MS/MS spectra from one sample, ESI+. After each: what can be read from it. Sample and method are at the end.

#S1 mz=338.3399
strong (>30%): 338.3412 [C22H44NO+ precursor]
medium (5-30%): 95.0856 [C7H11+] 97.1012 [C7H13+] 100.0757 [C5H10NO+] 109.1011 [C8H13+] 111.0804 [C7H11O+] 111.1168 [C8H15+] 114.0913 [C6H12NO+] 121.1011 [C9H13+] 123.1168 [C9H15+] 128.1069 [C7H14NO+] 135.1167 [C10H15+] 139.1115 [C9H15O+] 142.1225 [C8H16NO+] 149.1322 [C11H17+] 156.1381 [C9H18NO+] 163.1480 [C12H19+] 170.1537 [C10H20NO+] 177.1635 [C13H21+] 303.3043 [C22H39+ (H2O + NH3 lost)] 321.3148 [C22H41O+ (NH3 lost)]
weak (<5%): 97.0648 [C6H9O+] 107.0855 [C8H11+] 125.0960 [C8H13O+] 125.1323 [C9H17+] 137.1322 [C10H17+] 153.1273 [C10H17O+] 184.1692 [C11H22NO+] 191.1790 198.1850 [C12H24NO+] 212.2004 [C13H26NO+] 226.2162 [C14H28NO+] 240.2318 [C15H30NO+ (C7H14 lost)] 254.2473 [C16H32NO+ (C6H12 lost)] 268.2629 [C17H34NO+ (C5H10 lost)] 282.2785 [C18H36NO+ (C4H8 lost)]
Annotation: A weak lead: FA 22:1 amide, C22H43NO, [M+H]+. Eluted at 39.5 min.

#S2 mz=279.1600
strong (>30%): 149.0231 [C8H5O3+]
Annotation: Tentatively Dibutyl phthalate, CCCCOC(=O)c1ccccc1C(=O)OCCCC or a related isomer (C16H22O4, [M+H]+). Class: Benzene and substituted derivatives. Eluted at 39.5 min.
Candidates for C16H22O4 [M+H]+, with the chance of each: Dibutyl phthalate, CCCCOC(=O)c1ccccc1C(=O)OCCCC 51% | Diisobutyl phthalate, CC(C)COC(=O)c1ccccc1C(=O)OCC(C)C 7% | MEHP, CCCCC(CC)COC(=O)c1ccccc1C(=O)O 5% | not listed 37%

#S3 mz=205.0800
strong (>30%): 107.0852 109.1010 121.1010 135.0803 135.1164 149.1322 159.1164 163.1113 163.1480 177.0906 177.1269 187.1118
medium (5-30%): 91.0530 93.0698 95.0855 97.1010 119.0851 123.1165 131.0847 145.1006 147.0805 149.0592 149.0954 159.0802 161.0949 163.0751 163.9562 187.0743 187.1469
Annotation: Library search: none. Formula: undetermined. By mass alone: 93.0698 C7H9+. Eluted at 39.6 min.

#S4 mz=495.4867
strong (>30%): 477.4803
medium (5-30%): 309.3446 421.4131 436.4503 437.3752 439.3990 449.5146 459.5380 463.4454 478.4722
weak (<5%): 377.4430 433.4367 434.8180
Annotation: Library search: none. Candidate ion formulas, none certain: C31H63N2O2+ 0.12. Eluted at 39.8 min.

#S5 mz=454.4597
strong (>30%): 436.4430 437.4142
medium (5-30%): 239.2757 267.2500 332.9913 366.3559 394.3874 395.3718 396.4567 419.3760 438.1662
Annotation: Composition C29H60NO2+; not identified further. This scan alone may not settle the call. Eluted at 40.0 min.

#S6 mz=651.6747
strong (>30%): 326.3412 [C21H44NO+] 539.2521
medium (5-30%): 184.0727 595.3185
weak (<5%): 245.0232 291.9628 440.9371 483.1953 566.5165
Annotation: Best ion formula, uncertain: C42H87N2O2+. Eluted at 40.3 min.

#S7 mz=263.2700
strong (>30%): 132.1381 [C7H18NO+] 187.0515
medium (5-30%): 141.0098 169.0410
Annotation: Best ion formula, uncertain: C14H35N2O2+. This scan alone may not settle the call. Eluted at 40.4 min.

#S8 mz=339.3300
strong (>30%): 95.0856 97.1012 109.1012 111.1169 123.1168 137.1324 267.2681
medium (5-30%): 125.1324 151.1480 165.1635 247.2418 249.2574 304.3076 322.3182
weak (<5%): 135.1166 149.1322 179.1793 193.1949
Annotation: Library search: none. Formula: undetermined. By mass alone: 137.1324 C10H17+, 125.1324 C9H17+, 123.1168 C9H15+, 111.1169 C8H15+, 109.1012 C8H13+, 97.1012 C7H13+, 95.0856 C7H11+. Eluted at 40.6 min.

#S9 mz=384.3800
strong (>30%): 310.3102 [C20H40NO+ (C4H10O lost)] 323.3304 [C22H43O+ (C2H7NO lost)] 366.3724 [C24H48NO+ (H2O lost)]
medium (5-30%): 384.3839 [C24H50NO2+ precursor]
Annotation: A weak lead: NAE 22:0, C24H49NO2, [M+H]+. Eluted at 41.2 min.

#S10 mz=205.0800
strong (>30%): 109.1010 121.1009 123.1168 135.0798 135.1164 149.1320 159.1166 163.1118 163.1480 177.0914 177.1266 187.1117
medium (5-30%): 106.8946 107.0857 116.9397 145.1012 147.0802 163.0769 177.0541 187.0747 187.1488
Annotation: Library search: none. Formula: undetermined. By mass alone: 145.1012 C11H13+. Eluted at 41.3 min.

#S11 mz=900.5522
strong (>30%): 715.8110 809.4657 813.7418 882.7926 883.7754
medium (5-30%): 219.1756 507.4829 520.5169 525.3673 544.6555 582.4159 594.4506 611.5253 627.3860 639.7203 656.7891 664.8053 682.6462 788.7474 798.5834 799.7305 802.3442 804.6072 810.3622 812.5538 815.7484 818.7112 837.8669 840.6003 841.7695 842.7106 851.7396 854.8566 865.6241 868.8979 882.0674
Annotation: Best ion formula, uncertain: C47H83NO13P+. This ion alone may not settle the call. Eluted at 41.7 min.

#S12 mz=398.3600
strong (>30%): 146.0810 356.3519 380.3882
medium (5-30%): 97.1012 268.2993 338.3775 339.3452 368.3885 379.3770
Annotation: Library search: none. Formula: undetermined. Precursor loses C2H2O to 356.3519. By mass alone: 146.0810 C6H12NO3+, 97.1012 C7H13+. Eluted at 42.2 min.

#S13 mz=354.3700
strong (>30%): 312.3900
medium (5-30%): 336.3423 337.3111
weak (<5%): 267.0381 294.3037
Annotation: Composition C23H48NO+; not identified further. This scan alone may not settle the call. Some main peaks are unassigned, so the spectrum may be mixed. Eluted at 43.2 min.

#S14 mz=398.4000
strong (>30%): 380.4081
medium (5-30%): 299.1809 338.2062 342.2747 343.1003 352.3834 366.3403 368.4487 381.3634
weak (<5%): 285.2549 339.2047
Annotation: Composition C25H52NO2+; not identified further. This scan alone may not settle the call. Some main peaks are unassigned, so the spectrum may be mixed. Eluted at 43.2 min.

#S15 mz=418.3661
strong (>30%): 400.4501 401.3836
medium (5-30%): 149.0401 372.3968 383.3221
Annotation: Best ion formula, uncertain: C27H48NO2+. This scan alone may not settle the call. Eluted at 43.3 min.

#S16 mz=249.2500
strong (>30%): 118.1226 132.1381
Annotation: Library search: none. Formula: undetermined. Eluted at 43.3 min.

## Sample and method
Source: Homo sapiens
Instrument: LTQ Orbitrap Velos
Study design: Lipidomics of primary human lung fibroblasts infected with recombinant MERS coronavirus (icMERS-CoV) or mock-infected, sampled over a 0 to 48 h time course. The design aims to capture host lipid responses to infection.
Material: primary lung fibroblasts
Method: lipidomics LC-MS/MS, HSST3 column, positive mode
Time: 24 h
Treatment: mock infection (control)
Title: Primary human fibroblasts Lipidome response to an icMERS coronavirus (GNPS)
Keywords: omics, lipidomics, MERS-CoV, CoronaMassKB
